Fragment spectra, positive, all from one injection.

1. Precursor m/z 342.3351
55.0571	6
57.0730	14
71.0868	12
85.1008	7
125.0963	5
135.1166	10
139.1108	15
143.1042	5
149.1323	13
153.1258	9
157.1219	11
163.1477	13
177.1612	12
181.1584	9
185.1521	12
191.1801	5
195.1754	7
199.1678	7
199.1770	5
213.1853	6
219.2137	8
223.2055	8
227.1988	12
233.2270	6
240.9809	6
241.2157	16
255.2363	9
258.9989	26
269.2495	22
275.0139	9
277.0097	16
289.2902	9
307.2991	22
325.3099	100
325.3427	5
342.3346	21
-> Formula candidates: C21H44NO2+, score 0.64. The first would be C21H43NO2 as [M+H]+. Assuming C21H44NO2+: fragments: 325.3099 C21H41O2+, 307.2991 C21H39O+, 289.2902 C21H37+, 241.2157 C15H29O2+, 213.1853 C13H25O2+, 181.1584 C12H21O+, 163.1477 C12H19+, 157.1219 C9H17O2+, 149.1323 C11H17+, 135.1166 C10H15+, 125.0963 C8H13O+, 85.1008 C6H13+. Losses from the precursor: NH3 to 325.3099, H2O + NH3 to 307.2991. Retention time: 240 s.

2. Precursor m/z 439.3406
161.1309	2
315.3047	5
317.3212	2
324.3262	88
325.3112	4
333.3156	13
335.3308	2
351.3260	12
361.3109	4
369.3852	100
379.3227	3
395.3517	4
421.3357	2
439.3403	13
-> Tentative composition C26H47O5+. This scan alone may not settle the call. Retention time: 240 s.

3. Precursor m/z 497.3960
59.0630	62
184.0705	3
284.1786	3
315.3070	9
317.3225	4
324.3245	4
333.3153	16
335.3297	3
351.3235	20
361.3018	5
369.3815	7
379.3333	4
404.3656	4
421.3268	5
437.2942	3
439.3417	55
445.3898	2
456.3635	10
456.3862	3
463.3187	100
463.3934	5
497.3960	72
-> Tentative composition C28H53N2O5+. Another ion of the same compound would help confirm this. Retention time: 241 s.

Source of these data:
Organism: Rattus norvegicus
Preparation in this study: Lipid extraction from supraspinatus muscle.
Sample metadata: setting: right shoulder; health: rotator cuff tear; time: 60 days after surgery; material: supraspinatus muscle
Project: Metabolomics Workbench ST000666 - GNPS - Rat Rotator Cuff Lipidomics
